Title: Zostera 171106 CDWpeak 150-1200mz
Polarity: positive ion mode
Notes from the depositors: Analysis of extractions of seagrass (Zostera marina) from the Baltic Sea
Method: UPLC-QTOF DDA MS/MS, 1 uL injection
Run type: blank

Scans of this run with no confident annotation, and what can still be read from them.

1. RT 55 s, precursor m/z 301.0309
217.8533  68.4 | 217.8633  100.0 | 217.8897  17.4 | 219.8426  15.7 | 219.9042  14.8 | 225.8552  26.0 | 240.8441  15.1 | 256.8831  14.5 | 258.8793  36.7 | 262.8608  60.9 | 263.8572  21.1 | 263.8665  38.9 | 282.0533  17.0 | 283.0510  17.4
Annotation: Reads as inorganic or metal-containing ion. Estimated probability 0.65.

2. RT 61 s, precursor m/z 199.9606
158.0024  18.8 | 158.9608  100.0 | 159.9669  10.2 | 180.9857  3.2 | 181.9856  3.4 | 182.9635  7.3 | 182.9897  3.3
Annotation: Reads as inorganic or metal-containing ion. Estimated probability 0.80.

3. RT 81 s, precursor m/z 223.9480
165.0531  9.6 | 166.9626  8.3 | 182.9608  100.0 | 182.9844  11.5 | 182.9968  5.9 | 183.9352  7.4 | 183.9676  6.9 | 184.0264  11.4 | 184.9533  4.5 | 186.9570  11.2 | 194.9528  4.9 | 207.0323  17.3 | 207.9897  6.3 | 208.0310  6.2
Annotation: Reads as inorganic or metal-containing ion. Estimated probability 0.80.

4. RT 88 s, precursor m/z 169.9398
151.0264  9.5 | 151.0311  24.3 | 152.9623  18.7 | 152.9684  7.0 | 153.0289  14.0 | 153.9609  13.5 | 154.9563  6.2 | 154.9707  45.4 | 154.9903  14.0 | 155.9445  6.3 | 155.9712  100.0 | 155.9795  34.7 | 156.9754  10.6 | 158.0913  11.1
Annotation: Reads as inorganic or metal-containing ion. A better scan would help confirm this. Estimated probability 0.77.

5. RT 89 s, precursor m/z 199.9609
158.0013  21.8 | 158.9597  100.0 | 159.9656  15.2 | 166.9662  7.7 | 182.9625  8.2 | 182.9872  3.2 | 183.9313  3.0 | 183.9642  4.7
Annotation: Reads as inorganic or metal-containing ion. Estimated probability 0.80.

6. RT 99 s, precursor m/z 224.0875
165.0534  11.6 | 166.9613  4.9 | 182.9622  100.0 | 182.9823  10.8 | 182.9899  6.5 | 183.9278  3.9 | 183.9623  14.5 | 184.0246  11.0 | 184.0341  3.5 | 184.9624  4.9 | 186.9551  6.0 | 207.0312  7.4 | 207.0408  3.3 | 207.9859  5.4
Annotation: Reads as inorganic or metal-containing ion. A better scan would help confirm this. Estimated probability 0.71.

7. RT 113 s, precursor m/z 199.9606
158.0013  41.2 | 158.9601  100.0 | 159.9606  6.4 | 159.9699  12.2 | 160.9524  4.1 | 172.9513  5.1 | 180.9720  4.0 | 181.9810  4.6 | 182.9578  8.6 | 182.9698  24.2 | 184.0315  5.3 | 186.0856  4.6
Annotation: Reads as inorganic or metal-containing ion. Estimated probability 0.80.

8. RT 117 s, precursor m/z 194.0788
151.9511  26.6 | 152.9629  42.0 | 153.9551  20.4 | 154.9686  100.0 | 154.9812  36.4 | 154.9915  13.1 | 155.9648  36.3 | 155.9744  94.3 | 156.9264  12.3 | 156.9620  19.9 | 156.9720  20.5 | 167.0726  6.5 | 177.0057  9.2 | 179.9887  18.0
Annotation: Reads as inorganic or metal-containing ion. Estimated probability 0.80.

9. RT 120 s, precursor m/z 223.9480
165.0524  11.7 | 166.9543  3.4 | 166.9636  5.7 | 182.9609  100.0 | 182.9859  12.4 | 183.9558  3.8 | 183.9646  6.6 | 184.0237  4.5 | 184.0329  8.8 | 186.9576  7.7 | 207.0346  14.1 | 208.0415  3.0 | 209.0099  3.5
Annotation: Reads as inorganic or metal-containing ion. Estimated probability 0.80.

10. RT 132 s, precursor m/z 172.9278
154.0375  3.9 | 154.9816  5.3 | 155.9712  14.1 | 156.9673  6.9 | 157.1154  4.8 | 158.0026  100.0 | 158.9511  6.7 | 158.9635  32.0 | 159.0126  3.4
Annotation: Reads as inorganic or metal-containing ion. Estimated probability 0.80.

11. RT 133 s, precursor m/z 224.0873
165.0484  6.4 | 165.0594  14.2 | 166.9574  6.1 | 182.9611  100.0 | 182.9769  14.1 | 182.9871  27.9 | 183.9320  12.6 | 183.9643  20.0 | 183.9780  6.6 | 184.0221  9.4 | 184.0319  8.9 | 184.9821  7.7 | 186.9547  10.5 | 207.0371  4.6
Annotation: Reads as inorganic or metal-containing ion. Estimated probability 0.80.

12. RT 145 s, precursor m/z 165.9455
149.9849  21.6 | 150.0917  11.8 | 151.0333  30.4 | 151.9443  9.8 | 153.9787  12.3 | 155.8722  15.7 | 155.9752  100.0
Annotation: Reads as inorganic or metal-containing ion. A better scan would help confirm this. Estimated probability 0.77.

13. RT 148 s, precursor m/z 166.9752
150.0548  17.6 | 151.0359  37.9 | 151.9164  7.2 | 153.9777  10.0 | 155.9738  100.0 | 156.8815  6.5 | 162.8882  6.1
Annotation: Reads as inorganic or metal-containing ion. Estimated probability 0.80.

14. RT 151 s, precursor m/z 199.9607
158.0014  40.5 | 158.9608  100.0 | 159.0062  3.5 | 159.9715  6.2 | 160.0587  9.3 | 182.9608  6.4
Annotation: Reads as inorganic or metal-containing ion. Estimated probability 0.80.

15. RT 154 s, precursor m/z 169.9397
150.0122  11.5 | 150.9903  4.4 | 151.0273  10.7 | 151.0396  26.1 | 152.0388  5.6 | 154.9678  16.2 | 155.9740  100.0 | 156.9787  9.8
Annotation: Reads as inorganic or metal-containing ion. Estimated probability 0.80.
